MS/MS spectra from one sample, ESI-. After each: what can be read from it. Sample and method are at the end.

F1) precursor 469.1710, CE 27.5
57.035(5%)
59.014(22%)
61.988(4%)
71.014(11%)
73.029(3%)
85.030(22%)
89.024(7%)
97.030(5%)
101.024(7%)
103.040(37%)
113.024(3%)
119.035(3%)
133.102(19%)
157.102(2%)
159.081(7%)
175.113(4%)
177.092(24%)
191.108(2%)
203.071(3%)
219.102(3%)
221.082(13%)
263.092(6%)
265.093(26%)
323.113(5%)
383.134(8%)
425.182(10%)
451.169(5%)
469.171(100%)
Assigned ions: 265.093 C10H17O8-, 177.092 C11H13O2-, 103.040 C4H7O3-, 59.014 C2H3O2-. Best ion formula, uncertain: C22H29O11-. Confidence 0.84.

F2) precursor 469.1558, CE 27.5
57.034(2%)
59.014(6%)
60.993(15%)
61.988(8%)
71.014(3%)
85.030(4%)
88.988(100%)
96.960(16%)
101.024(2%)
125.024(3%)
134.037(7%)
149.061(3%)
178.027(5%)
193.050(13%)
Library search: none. Candidate ion formulas, none certain: C23H25N4O5S- (94% of fragment height). Fragments with one fitting formula: 59.014 C2H3O2-.

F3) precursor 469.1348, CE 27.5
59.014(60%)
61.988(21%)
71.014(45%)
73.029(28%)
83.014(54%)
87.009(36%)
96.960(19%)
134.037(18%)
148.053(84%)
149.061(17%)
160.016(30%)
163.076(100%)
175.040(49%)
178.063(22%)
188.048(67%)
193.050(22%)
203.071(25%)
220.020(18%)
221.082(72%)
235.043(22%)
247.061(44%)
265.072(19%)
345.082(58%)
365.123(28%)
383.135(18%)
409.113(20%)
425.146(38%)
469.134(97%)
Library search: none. No formula scored well. Neutral losses: CO2 to 425.146, C3H2O3 to 383.135. Fragments with one fitting formula: 83.014 C4H3O2-, 71.014 C3H3O2-, 59.014 C2H3O2-.

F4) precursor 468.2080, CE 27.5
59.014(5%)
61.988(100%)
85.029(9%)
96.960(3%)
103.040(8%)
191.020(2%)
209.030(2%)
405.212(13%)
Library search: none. No formula scored well. Fragments with one fitting formula: 103.040 C4H7O3-, 85.029 C4H5O2-, 59.014 C2H3O2-.

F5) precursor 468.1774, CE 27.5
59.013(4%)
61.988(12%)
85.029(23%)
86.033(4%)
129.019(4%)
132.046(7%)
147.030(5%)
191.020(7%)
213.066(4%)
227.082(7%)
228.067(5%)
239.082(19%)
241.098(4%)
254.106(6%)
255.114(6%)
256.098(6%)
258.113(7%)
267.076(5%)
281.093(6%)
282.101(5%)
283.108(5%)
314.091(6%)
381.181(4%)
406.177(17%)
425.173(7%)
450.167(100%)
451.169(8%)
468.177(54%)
Fragment formulas: 425.173 C23H25N2O6-, 227.082 C13H11N2O2-, 132.046 C8H6NO-, 85.029 C4H5O2-. Ion formula C24H26N3O7-; adduct and structure open.

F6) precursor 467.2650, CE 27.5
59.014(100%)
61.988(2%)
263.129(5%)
Main product ions: 263.129 C15H19O4-, 59.014 C2H3O2-. Best ion formula, uncertain: C25H39O8-. Confidence 0.57.

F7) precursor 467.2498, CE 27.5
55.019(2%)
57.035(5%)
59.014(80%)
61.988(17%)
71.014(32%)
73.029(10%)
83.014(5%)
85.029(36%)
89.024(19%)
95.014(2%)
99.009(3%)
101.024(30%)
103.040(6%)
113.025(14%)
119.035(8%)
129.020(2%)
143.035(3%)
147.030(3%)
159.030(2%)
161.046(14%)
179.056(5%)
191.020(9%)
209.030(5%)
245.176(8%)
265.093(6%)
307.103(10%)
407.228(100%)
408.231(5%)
Main product ions: 85.029 C4H5O2-, 71.014 C3H3O2-, 59.014 C2H3O2-. Ion formula C21H39O11-; adduct and structure open. Confidence 0.99.

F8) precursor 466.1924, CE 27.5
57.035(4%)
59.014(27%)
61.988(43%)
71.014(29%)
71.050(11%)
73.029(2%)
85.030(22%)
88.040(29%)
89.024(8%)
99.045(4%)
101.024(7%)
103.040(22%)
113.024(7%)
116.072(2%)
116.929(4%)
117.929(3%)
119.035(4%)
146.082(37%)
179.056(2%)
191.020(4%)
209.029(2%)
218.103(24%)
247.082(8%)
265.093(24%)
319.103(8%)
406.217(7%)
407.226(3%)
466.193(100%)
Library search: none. Candidate ion formulas, none certain: C19H32NO12- (90% of fragment height). Under C19H32NO12-: main product ions: 146.082 C6H12NO3-, 71.014 C3H3O2-.

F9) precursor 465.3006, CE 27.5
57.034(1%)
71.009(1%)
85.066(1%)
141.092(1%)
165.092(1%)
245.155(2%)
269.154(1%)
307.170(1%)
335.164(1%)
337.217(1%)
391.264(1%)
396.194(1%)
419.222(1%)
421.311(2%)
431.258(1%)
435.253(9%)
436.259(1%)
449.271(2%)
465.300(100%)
Peaks explained: 449.271 C29H37O4-, 421.311 C29H41O2-, 245.155 C16H21O2-. Best ion formula, uncertain: C30H41O4-.

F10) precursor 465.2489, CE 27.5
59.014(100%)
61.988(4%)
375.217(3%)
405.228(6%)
Best ion formula, uncertain: C25H37O8-. Confidence 0.73.
Chance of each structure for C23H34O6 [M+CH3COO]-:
- Tetrahydrocortisone-21-acetate, CC(=O)OCC(=O)C1(O)CCC2C3CCC4CC(O)CCC4(C)C3C(=O)CC21C 0.22
- none of these 0.78

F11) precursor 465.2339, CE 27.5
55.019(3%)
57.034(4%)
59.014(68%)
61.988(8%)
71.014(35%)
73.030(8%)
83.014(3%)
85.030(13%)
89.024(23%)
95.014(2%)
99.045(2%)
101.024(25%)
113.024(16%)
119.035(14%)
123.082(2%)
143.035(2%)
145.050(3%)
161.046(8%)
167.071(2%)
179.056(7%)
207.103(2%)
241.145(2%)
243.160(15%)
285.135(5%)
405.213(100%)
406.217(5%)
Main product ions: 101.024 C4H5O3-, 89.024 C3H5O3-, 71.014 C3H3O2-, 59.014 C2H3O2-. C21H37O11-; most likely C19H34O9 as [M+CH3COO]-. No structure assigned. Confidence 0.93.

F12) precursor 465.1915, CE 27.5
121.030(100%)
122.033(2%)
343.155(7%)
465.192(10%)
Main product ions: 343.155 C20H23O5-, 121.030 C7H5O2-. C27H29O7-; most likely C27H30O7 as [M-H]-. No structure assigned. Confidence 0.87.
Chance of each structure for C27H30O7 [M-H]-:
- C=C1C(=O)C23C(OC(=O)c4ccccc4)C1CCC2C12COC3(O)C(O)C1C(C)(C)CCC2=O 0.28
- C=C1C(=O)C23C(=O)OC4CCC(C)(C)C5C(O)OCC45C2CCC1C3OC(=O)c1ccccc1 0.07
- none of these 0.65

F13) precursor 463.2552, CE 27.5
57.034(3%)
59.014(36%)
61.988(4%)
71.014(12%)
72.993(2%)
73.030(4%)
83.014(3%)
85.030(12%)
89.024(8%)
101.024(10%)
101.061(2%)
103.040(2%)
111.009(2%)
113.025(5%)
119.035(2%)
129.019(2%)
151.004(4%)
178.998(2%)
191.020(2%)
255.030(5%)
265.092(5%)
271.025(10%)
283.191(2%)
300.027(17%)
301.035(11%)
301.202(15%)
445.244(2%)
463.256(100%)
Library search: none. No formula scored well. Fragments with one fitting formula: 85.030 C4H5O2-, 71.014 C3H3O2-, 59.014 C2H3O2-.

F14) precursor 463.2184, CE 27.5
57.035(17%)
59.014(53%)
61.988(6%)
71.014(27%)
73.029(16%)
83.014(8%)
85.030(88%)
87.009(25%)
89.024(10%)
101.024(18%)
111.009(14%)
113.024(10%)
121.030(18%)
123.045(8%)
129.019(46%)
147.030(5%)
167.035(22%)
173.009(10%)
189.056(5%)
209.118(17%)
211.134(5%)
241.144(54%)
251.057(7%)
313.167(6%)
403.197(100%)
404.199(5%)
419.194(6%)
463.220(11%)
Main product ions: 241.144 C13H21O4-, 85.030 C4H5O2-, 59.014 C2H3O2-. Ion formula C21H35O11-; adduct and structure open. Confidence 1.00.

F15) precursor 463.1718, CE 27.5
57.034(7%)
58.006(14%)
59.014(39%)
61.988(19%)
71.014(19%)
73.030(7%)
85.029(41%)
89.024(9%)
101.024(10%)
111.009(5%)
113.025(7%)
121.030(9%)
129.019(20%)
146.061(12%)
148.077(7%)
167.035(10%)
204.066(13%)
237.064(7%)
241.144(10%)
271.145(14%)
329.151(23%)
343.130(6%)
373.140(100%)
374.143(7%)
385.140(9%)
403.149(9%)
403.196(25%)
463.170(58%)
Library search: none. No formula scored well. Fragments with one fitting formula: 85.029 C4H5O2-, 71.014 C3H3O2-, 59.014 C2H3O2-.

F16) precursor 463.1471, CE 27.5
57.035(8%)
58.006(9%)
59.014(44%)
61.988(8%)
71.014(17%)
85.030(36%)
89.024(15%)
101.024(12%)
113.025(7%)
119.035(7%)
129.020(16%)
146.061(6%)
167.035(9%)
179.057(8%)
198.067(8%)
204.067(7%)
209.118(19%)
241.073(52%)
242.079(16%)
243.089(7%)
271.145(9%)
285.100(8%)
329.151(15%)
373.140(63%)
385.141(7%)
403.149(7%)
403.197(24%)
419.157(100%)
Peaks explained: 373.140 C19H21N2O6-, 209.118 C12H17O3-, 85.030 C4H5O2-, 59.014 C2H3O2-. C20H23N4O9-; most likely C20H24N4O9 as [M-H]-. No structure assigned. Confidence 0.77.

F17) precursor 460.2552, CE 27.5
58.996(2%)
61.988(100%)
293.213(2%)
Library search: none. Candidate ion formulas, none certain: C22H38NO9- (71% of fragment height).

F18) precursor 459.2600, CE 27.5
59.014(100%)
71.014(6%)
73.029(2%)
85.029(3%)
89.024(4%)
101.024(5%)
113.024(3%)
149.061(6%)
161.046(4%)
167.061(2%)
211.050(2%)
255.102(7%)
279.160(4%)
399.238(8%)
Main product ions: 149.061 C9H9O2-, 71.014 C3H3O2-, 59.014 C2H3O2-. C23H39O9-; most likely C23H40O9 as [M-H]-. No structure assigned. Confidence 0.73.

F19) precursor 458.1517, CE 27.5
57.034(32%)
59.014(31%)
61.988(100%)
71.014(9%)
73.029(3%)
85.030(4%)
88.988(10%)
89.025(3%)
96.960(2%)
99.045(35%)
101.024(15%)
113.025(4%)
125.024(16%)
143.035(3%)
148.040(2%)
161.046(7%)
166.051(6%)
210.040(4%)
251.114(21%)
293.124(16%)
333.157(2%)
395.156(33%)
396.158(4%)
Fragment formulas: 251.114 C10H19O7-, 99.045 C5H7O2-, 59.014 C2H3O2-, 57.034 C3H5O-. Best ion formula, uncertain: C16H28NO14-. Confidence 0.83.

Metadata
Source given for the study: Melia azedarach
Acquired on: Q Exactive
Study: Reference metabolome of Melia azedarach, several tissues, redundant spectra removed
